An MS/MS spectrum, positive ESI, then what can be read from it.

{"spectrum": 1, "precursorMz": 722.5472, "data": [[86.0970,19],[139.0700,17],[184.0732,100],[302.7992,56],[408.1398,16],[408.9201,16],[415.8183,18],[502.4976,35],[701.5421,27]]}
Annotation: Likely the lipid PC O-34:4 (C42H78NO7P, [M+H-H2O]+). RT 638 s. CE 30.

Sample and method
Instrument: Thermo Q Exactive HF-X Orbitrap
Preparation in this study: Cells treated 24 h, MTBE/methanol lipid extraction with SPLASH LIPIDOMIX internal standard; reversed phase C30 LC, Q Exactive HF-X, polarity switching, MS 200-1400 m/z.
Sample metadata: run type: pooled QC; method: data-dependent MS2, positive mode; chromatography: Reversed phase; Thermo Accucore C30 (150 x 2.1mm,2.6um); material: Hep3B Cells
Title: Hep3B PNPLA3 wild type and PNPLA3(I148M) lipidomics
